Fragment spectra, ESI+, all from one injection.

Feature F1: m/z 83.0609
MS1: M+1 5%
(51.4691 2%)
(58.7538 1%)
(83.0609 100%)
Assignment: Best ion formula, uncertain: C4H7N2+. This ion alone may not settle the call. It comes off at 742 s. CE 35.

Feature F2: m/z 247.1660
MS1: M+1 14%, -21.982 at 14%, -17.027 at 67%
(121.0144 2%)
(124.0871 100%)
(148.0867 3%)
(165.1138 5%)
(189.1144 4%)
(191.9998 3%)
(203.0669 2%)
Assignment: Best ion formula, uncertain: C12H19N6+. Confidence 0.74. It comes off at 743 s. CE 35.
Annotated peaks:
124.0871: C6H10N3+
165.1138: C8H13N4+ (C4H6N2 lost)
189.1144: C10H13N4+ (C2H6N2 lost)

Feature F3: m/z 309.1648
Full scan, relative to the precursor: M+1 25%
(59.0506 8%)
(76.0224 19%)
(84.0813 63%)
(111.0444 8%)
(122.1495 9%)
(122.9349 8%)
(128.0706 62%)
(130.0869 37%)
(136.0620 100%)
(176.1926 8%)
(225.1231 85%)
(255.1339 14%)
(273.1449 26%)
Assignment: Tentatively fructosyl-lysine, NC(CCCCNCC(=O)C(O)C(O)C(O)CO)C(=O)O or a related isomer (C12H24N2O7, [M+H]+). Likely class: Carboxylic acids and derivatives. Confidence 0.69. It comes off at 744 s. CE 35.
Chance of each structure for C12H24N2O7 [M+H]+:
fructosyl-lysine, NC(CCCCNCC(=O)C(O)C(O)C(O)CO)C(=O)O, p=0.43
other, p=0.57
Annotated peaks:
59.0506: C3H7O+
84.0813: C5H10N+
111.0444: C6H7O2+
128.0706: C6H10NO2+
130.0869: C6H12NO2+
136.0620: C4H10NO4+
225.1231: C11H17N2O3+ (CH8O4 lost)
255.1339: C12H19N2O4+ (3 H2O lost)
273.1449: C12H21N2O5+ (2 H2O lost)

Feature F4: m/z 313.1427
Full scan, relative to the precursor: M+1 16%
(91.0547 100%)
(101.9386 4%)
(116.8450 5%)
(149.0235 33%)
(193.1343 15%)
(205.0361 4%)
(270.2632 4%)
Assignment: [M+H]+ of C19H20O4; probably Benzyl butyl phthalate, CCCCOC(=O)c1ccccc1C(=O)OCc1ccccc1 or a near isomer. Likely class: Benzene and substituted derivatives. Confidence 0.85. It comes off at 745 s. CE 35.
Chance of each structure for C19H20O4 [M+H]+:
Benzyl butyl phthalate, CCCCOC(=O)c1ccccc1C(=O)OCc1ccccc1, p=0.85
other, p=0.15
Annotated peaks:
91.0547: C7H7+
149.0235: C8H5O3+

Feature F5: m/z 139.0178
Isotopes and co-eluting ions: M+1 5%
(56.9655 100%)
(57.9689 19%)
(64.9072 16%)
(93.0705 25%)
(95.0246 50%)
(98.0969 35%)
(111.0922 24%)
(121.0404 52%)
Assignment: Likely calcium adduct ion: CaC4H7N2O+. A better scan would help confirm this. Confidence 0.90. It comes off at 748 s. CE 35.

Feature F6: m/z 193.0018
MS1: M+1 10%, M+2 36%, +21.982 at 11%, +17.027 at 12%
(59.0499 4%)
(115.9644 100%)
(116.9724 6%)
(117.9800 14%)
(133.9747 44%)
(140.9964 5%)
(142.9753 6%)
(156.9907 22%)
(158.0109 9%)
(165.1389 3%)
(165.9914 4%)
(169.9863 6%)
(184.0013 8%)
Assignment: Likely inorganic or metal-containing ion. Confidence 0.80. It comes off at 757 s. CE 35.

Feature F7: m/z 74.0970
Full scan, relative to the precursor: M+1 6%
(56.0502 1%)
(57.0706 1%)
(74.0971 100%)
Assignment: Best ion formula, uncertain: C4H12N+. Likely class: Organonitrogen compounds. Confidence 0.86. It comes off at 760 s. CE 35.
Annotated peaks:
57.0706: C4H9+ (NH3 lost)
74.0971: C4H12N+ precursor

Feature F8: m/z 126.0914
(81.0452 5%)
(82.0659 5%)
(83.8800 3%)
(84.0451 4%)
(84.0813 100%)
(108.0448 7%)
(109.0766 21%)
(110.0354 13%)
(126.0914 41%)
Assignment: Best ion formula, uncertain: C7H12NO+. Confidence 0.85. The spectrum may be mixed. It comes off at 763 s. CE 35.
Annotated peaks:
82.0659: C5H8N+ (C2H4O lost)
84.0813: C5H10N+ (C2H2O lost)
126.0914: C7H12NO+ precursor

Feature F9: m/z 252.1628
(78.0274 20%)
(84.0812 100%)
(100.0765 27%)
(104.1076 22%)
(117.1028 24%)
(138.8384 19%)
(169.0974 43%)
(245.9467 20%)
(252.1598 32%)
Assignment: Fragments with one fitting formula: 104.1076 C5H14NO+, 84.0812 C5H10N+. It comes off at 765 s. CE 35.

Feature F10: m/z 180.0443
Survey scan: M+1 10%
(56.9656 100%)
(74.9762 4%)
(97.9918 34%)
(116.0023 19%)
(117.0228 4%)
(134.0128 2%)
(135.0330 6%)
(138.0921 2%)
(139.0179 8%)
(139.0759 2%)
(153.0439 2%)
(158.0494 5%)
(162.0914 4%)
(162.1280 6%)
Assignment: Likely calcium adduct ion: CaC6H10N3O+. Confidence 0.90. It comes off at 767 s. CE 35.

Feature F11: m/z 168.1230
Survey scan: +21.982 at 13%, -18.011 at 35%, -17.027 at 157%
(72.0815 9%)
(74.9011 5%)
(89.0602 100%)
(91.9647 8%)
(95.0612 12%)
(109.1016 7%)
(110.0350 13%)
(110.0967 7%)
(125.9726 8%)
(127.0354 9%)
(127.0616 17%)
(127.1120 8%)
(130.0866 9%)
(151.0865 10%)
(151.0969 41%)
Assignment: Tentatively Triethylene glycol, OCCOCCOCCO (C6H14O4, [M+NH4]+). Likely class: Organooxygen compounds. A better scan would help confirm this. Confidence 0.66. It comes off at 769 s. CE 35.
Chance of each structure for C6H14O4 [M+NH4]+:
Triethylene glycol, OCCOCCOCCO, p=0.66
other, p=0.34
Annotated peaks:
89.0602: C4H9O2+ (C2H9NO2 lost)
151.0969: C6H15O4+ (NH3 lost)

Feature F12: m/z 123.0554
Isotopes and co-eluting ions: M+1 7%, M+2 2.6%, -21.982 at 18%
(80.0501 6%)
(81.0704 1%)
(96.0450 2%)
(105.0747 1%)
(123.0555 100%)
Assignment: Tentatively Nicotinamide, NC(=O)c1cccnc1 or a related isomer (C6H6N2O, [M+H]+). Likely class: Pyridines and derivatives. Confidence 0.62. It comes off at 771 s. CE 35.
Chance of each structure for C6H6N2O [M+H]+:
Nicotinamide, NC(=O)c1cccnc1, p=0.45
Isonicotinamide, NC(=O)c1ccncc1, p=0.05
other, p=0.50
Annotated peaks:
80.0501: C5H6N+ (HNCO lost)
96.0450: C5H6NO+ (HCN lost)
123.0555: C6H7N2O+ precursor

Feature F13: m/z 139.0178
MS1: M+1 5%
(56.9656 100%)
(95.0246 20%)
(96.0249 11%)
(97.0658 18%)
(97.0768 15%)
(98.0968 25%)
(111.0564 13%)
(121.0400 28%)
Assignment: Likely calcium adduct ion: CaC4H7N2O+. A better scan would help confirm this. Confidence 0.90. It comes off at 771 s. CE 35.

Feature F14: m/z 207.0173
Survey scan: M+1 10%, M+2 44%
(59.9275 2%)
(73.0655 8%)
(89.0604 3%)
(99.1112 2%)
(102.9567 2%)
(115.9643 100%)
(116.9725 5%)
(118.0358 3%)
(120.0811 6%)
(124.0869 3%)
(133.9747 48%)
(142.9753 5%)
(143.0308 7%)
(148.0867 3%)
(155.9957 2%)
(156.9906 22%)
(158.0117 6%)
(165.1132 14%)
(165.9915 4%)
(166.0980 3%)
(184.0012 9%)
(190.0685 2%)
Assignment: Likely inorganic or metal-containing ion. A better scan would help confirm this. Confidence 0.78. It comes off at 775 s. CE 35.

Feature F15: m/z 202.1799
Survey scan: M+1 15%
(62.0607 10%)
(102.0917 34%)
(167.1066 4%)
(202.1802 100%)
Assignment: [M+H]+ of C11H23NO2; probably 4-Hydroxy-1-(2-hydroxyethyl)-2,2,6,6-tetramethylpiperidine, CC1(C)CC(O)CC(C)(C)N1CCO or a near isomer. Confidence 0.82. It comes off at 775 s. CE 35.
Chance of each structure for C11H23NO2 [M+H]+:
4-Hydroxy-1-(2-hydroxyethyl)-2,2,6,6-tetramethylpiperidine, CC1(C)CC(O)CC(C)(C)N1CCO, p=0.28
other, p=0.72
Annotated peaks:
62.0607: C2H8NO+
102.0917: C5H12NO+
202.1802: C11H24NO2+ precursor
